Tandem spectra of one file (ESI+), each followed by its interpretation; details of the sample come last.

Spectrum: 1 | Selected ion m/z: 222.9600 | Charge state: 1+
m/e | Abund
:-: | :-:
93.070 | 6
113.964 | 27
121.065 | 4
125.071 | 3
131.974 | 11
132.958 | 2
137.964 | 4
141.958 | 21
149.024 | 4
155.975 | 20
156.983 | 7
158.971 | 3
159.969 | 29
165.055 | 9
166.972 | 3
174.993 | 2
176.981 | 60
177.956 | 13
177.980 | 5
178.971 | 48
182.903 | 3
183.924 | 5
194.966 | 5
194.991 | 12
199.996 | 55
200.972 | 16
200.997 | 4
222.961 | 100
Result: Reads as inorganic or metal-containing ion. Elutes at 801 s.

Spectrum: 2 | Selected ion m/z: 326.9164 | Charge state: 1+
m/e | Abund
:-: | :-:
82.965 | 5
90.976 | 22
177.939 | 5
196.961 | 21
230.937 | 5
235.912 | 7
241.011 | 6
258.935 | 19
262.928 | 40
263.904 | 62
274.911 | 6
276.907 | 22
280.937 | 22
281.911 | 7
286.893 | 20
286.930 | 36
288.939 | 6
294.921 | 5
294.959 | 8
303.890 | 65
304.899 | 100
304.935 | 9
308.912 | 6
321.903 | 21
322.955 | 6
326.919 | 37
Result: Reads as inorganic or metal-containing ion. Elutes at 802 s.

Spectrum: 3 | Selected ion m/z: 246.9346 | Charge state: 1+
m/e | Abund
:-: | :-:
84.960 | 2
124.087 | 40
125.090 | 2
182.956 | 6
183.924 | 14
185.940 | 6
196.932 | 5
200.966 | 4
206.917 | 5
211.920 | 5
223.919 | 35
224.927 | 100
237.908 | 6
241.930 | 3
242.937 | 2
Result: Reads as inorganic or metal-containing ion. Elutes at 803 s.

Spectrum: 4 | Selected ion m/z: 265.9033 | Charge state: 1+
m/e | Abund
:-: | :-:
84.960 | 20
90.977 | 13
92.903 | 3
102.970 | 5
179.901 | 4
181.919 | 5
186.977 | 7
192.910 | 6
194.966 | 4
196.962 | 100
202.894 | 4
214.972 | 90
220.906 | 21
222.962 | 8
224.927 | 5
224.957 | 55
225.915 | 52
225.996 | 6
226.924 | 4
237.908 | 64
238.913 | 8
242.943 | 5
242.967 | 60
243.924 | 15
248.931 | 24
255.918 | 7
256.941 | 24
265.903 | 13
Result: Reads as inorganic or metal-containing ion. Elutes at 806 s.

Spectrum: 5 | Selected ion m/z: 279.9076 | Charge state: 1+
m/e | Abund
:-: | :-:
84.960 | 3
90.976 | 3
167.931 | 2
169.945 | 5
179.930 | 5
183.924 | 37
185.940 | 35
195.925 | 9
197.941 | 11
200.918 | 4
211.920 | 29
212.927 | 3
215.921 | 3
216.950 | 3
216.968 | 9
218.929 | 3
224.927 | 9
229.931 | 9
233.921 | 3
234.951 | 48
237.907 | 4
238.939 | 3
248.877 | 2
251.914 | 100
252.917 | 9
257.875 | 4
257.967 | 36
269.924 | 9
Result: Reads as inorganic or metal-containing ion. Elutes at 807 s.

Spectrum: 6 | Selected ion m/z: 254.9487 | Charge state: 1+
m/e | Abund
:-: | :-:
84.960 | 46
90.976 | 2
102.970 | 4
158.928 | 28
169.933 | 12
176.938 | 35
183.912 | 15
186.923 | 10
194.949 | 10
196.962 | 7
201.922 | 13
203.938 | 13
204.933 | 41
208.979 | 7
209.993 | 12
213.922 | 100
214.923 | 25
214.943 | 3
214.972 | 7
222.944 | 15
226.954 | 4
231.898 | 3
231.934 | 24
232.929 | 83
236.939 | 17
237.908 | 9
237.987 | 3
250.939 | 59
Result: Reads as inorganic or metal-containing ion. Elutes at 807 s.

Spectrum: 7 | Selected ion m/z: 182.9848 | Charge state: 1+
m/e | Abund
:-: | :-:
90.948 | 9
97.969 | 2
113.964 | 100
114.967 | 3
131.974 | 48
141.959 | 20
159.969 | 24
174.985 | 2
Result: Reads as inorganic or metal-containing ion. Elutes at 809 s.

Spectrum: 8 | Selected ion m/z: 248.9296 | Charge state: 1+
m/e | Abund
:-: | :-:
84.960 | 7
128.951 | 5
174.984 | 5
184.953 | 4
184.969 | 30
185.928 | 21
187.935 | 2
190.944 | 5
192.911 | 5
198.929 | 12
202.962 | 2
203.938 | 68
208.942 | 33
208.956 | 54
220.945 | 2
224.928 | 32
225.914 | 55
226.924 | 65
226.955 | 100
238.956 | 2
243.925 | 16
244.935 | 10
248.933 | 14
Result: Reads as inorganic or metal-containing ion. Elutes at 810 s.

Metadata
MS platform: Q Exactive
Method: positive mode
Run type: blank
Title: Marine DOM Hawaii K-Bay Survey
Keywords: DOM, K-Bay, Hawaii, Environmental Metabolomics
